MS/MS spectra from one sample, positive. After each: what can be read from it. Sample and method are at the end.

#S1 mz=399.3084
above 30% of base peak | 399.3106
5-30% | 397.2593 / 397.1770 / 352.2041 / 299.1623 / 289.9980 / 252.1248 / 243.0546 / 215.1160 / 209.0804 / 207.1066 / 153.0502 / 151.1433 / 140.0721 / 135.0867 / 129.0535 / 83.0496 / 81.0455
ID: By mass alone: 83.0496 C5H7O+, 81.0455 C4H5N2+. tR 369 s.

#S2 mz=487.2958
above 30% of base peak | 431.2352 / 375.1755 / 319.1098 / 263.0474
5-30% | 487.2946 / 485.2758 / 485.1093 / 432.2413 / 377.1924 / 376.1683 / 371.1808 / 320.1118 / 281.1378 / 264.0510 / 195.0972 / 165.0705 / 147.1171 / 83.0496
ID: C29H44O4P+; most likely C29H43O4P as [M+H]+. No structure assigned. This scan alone may not settle the call. Confidence 0.72. tR 372 s.
Chance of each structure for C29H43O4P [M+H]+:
CC(C)(C)c1cc2c(c(C(C)(C)C)c1)OP(=O)(O)Oc1c(cc(C(C)(C)C)cc1C(C)(C)C)C2, p=0.41
C=CC(C)(C)c1ccc(OP(=O)(O)Oc2ccc(C(C)(C)C)cc2C(C)(C)C)c(C(C)(C)C)c1, p=0.04
other, p=0.55
Peak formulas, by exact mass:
487.2946 = C29H44O4P+ (precursor)
431.2352 = C25H36O4P+ (C4H8 lost)
319.1098 = C17H20O4P+ (C12H24 lost)
263.0474 = C13H12O4P+
165.0705 = C13H9+
147.1171 = C11H15+
83.0496 = C5H7O+

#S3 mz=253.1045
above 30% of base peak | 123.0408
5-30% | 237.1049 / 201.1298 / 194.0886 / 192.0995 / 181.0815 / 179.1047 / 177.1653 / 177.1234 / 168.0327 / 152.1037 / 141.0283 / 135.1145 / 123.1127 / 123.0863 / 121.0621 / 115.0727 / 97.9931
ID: Losses from the precursor: C2H2O3 to 179.1047, C5H8O4 to 121.0621. tR 383 s.

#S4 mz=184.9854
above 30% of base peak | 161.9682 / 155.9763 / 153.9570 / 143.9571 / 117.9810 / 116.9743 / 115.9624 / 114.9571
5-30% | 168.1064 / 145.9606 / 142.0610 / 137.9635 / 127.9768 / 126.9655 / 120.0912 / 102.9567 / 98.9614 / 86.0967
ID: Reads as inorganic or metal-containing ion. Confidence 0.65. tR 441 s.

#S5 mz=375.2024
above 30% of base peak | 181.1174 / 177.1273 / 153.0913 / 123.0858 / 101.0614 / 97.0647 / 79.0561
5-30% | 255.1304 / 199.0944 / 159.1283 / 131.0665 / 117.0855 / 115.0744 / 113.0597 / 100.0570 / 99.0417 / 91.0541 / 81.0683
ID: Tentative composition C18H31O8+. tR 585 s.

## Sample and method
Source: Eggerthella lenta
Instrument: maXis
Preparation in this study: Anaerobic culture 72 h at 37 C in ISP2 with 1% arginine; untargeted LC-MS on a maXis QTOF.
Sample metadata: setting: anaerobic, 37 C; method: maXis; medium: ISP2 with 1% arginine; time: 72 h; strain: AB12n2
Study: UCSF E lenta cultures of 30 isolates
Keywords: culture
MassIVE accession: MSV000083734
